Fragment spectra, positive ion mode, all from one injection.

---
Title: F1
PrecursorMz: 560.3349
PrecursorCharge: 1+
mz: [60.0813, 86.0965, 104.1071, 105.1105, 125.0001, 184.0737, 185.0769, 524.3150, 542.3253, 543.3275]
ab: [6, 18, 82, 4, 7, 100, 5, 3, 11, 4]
Neutral losses: H2O to 542.3253. Likely formula C28H50NO8P ([M+H]+, ion C28H51NO8P+). Likely class: Glycerophospholipids. A better scan would help confirm this. Confidence 0.90. Elutes at 4.6 min.

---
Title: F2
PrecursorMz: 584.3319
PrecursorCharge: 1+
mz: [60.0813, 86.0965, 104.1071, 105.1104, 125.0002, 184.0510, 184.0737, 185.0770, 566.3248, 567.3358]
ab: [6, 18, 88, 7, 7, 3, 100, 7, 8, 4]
A weak lead: LPC 22:6;O, C30H50NO8P, [M+H]+. Confidence 0.58. Elutes at 4.6 min.

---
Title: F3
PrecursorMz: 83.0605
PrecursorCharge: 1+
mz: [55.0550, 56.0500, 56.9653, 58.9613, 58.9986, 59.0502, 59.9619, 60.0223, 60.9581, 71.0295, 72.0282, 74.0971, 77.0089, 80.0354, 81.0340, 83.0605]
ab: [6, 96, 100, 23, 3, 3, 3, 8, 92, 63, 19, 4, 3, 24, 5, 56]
Neutral losses: HCN to 56.0500. Ion formula C4H7N2+; adduct and structure open. A better scan would help confirm this. Some main peaks are unassigned, so the spectrum may be mixed. Elutes at 4.6 min.

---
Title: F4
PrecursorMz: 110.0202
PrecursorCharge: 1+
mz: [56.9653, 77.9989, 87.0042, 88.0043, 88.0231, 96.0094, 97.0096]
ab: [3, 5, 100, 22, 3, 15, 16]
Reads as magnesium adduct ion (MgC2H4N3O+). A better scan would help confirm this. Confidence 0.89. Elutes at 4.6 min.

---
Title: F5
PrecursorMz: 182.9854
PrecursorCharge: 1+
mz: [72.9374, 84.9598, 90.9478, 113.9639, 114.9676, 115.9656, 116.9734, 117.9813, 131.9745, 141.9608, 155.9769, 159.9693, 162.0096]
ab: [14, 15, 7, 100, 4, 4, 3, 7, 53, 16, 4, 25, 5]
Reads as inorganic or metal-containing ion. Confidence 0.80. Elutes at 4.6 min.

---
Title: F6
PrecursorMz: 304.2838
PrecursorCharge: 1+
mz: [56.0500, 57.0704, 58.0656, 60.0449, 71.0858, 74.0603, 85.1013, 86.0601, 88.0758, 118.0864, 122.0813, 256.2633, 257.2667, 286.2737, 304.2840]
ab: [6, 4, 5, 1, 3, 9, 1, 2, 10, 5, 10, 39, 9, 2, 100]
Tentatively N,N-bis(2-hydroxyethyl)tridecan-1-amine oxide, CCCCCCCCCCCCC[N+]([O-])(CCO)CCO or a related isomer (C17H37NO3, [M+H]+). Likely class: Organonitrogen compounds. Confidence 0.56. Elutes at 4.7 min.
Chance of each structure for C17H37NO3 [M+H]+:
N,N-bis(2-hydroxyethyl)tridecan-1-amine oxide, CCCCCCCCCCCCC[N+]([O-])(CCO)CCO (0.56)
something else (0.44)

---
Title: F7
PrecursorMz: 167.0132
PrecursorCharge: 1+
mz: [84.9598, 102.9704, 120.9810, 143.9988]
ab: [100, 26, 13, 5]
Reads as inorganic or metal-containing ion. Confidence 0.80. Elutes at 4.7 min.

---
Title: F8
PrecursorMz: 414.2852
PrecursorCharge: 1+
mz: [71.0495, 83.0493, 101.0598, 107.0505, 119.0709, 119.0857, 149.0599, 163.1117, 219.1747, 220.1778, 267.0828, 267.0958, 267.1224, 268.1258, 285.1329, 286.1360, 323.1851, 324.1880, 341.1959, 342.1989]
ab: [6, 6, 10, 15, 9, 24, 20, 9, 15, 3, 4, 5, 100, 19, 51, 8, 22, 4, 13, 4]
Ion formula C22H40NO6+; adduct and structure open. Elutes at 4.7 min.

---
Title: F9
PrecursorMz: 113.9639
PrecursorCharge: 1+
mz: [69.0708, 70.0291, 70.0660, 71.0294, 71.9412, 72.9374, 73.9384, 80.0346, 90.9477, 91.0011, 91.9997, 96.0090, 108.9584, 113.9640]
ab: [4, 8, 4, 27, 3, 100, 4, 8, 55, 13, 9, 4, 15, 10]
Reads as iron adduct ion (FeC2H4NO+). Confidence 0.97. Elutes at 4.7 min.

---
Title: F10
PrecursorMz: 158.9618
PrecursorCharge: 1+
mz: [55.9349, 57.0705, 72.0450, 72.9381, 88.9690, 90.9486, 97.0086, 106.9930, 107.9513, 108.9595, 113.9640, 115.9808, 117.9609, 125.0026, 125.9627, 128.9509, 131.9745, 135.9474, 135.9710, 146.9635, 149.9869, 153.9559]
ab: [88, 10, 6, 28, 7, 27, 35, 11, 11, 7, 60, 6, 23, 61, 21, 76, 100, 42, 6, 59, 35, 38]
Reads as inorganic or metal-containing ion. Confidence 0.80. Elutes at 4.8 min.

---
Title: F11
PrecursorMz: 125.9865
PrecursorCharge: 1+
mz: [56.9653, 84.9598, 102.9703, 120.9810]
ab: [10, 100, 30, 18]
Reads as calcium adduct ion (CaC3H4NO2+). Confidence 0.65. Elutes at 4.8 min.

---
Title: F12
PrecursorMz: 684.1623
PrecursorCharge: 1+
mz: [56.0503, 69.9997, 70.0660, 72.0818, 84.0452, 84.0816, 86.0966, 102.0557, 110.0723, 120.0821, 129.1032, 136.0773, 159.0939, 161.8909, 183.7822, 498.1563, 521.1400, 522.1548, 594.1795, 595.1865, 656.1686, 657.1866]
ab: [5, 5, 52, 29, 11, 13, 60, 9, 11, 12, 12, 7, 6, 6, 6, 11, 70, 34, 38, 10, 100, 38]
Neutral losses: CO to 656.1686. Low-mass fragments fit 129.1032 C6H13N2O+, 102.0557 C4H8NO2+, 86.0966 C5H12N+, 84.0816 C5H10N+, 84.0452 C4H6NO+, 72.0818 C4H10N+, 70.0660 C4H8N+, 56.0503 C3H6N+. Commonly read as 86.0966 (leucine or isoleucine immonium), 70.0660 (proline immonium), though other structures fit. Elutes at 4.8 min.

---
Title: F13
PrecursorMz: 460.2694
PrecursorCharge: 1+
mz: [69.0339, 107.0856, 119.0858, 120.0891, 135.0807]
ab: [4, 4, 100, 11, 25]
Low-mass fragments fit 119.0858 C9H11+. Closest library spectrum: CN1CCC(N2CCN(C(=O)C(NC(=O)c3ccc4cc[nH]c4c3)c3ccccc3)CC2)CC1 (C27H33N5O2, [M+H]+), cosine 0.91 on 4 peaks; too weak to name it. Elutes at 4.9 min.

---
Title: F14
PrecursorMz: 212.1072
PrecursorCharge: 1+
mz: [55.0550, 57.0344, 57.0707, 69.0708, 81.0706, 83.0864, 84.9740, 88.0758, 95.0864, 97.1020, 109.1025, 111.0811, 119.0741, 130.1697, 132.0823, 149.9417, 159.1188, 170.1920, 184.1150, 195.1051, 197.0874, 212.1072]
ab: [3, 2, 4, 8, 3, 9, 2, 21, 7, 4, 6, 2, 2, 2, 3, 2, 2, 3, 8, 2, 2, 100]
Low-mass fragments fit 109.1025 C8H13+, 97.1020 C7H13+, 95.0864 C7H11+, 88.0758 C4H10NO+, 83.0864 C6H11+, 81.0706 C6H9+, 69.0708 C5H9+, 57.0707 C4H9+. Elutes at 4.9 min.

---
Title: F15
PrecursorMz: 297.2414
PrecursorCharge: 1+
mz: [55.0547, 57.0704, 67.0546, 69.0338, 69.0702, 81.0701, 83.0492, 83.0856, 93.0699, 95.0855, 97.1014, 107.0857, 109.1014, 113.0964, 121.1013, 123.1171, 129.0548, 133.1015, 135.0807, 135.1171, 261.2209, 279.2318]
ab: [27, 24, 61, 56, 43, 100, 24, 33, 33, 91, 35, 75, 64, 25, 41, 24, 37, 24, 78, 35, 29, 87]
Neutral losses: H2O to 279.2318, 2 H2O to 261.2209. A weak lead: FA 18:2;O, C18H32O3, [M+H]+. A better scan would help confirm this. Confidence 0.51. Elutes at 4.9 min.

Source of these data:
Sample origin: Mus musculus
MS platform: Q-Exactive
Study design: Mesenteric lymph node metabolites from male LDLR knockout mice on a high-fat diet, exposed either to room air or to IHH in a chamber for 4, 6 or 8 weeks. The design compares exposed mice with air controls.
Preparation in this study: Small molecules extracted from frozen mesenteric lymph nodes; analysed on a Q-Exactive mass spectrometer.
Genotype: LDLR knockout
Time: 6 weeks
Treatment: IHH exposure in chamber
Latitude and longitude as deposited: 32.84 N, 117.26 W
Material: mesenteric lymph node
Medium: high-fat diet
Title: Mouse Mesenteric Lymph Node Metabolites
MassIVE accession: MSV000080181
